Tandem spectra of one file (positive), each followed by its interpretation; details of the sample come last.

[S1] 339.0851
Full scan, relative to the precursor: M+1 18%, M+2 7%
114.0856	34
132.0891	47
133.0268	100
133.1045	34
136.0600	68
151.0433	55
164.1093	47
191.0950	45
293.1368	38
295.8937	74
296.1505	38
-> Best ion formula, uncertain: C17H16NaO6+. Another ion of the same compound would help confirm this. Some main peaks are unassigned, so the spectrum may be mixed. It comes off at 0.3 min. CE 20.

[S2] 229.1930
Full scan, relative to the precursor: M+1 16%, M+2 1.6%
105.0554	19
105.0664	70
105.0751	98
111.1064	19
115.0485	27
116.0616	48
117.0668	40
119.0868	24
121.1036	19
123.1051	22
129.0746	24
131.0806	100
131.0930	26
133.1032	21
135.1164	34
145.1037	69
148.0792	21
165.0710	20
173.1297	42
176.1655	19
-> Precursor loses C4H8 to 173.1297. Formula: undetermined. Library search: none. It comes off at 1.1 min. CE 20.

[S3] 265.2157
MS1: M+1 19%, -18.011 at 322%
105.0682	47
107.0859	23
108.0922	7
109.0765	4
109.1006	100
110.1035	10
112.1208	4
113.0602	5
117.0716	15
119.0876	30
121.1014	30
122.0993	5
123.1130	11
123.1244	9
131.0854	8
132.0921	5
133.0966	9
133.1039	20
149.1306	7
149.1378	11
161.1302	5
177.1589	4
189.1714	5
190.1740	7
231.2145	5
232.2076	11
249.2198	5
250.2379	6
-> Best ion formula, uncertain: C17H29O2+. Some main peaks are unassigned, so the spectrum may be mixed. It comes off at 1.1 min. CE 20.

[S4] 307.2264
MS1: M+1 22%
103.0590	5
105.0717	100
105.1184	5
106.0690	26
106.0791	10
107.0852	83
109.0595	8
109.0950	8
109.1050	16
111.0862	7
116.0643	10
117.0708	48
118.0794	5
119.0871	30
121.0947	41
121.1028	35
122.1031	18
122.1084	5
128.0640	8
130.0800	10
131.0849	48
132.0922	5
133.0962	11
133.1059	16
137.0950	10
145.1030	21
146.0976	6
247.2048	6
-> The ion is C19H31O3+. This scan alone may not settle the call. Some main peaks are unassigned, so the spectrum may be mixed. It comes off at 1.0 min. CE 20.

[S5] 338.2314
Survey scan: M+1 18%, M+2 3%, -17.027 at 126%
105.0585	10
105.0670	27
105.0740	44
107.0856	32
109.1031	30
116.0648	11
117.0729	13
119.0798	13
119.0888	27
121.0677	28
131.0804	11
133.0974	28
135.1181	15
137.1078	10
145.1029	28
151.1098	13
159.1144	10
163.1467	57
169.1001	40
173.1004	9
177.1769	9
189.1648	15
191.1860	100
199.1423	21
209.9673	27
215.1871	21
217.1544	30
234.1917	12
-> Best ion formula, uncertain: C19H32NO4+. Some main peaks are unassigned, so the spectrum may be mixed. It comes off at 1.0 min. CE 20.

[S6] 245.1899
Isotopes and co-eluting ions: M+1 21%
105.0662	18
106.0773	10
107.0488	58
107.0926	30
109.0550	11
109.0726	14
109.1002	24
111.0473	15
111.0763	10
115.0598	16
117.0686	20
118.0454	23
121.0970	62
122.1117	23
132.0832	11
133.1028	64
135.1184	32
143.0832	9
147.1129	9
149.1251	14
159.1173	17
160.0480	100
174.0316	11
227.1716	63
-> Best ion formula, uncertain: C17H25O+. Another ion of the same compound would help confirm this. Some main peaks are unassigned, so the spectrum may be mixed. It comes off at 1.0 min. CE 20.

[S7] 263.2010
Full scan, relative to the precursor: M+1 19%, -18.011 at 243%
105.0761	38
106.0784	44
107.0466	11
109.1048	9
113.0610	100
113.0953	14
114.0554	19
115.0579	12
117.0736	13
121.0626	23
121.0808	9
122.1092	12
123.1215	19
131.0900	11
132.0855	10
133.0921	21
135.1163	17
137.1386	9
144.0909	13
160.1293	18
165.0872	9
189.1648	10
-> Best ion formula, uncertain: C17H27O2+. It comes off at 1.0 min. CE 20.

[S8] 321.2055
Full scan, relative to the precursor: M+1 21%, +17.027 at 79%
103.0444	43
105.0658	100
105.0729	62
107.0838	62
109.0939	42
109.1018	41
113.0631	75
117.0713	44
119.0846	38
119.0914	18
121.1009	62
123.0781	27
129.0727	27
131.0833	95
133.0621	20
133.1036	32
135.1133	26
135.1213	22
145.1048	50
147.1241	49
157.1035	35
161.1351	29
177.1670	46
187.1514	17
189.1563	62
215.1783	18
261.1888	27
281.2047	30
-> The ion is C19H29O4+. Some main peaks are unassigned, so the spectrum may be mixed. It comes off at 1.0 min. CE 20.

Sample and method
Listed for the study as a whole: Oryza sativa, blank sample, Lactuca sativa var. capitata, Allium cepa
Instrument: Waters Xevo G2 Q-Tof
This injection: tissue: seed; organism: Persea americana
Study: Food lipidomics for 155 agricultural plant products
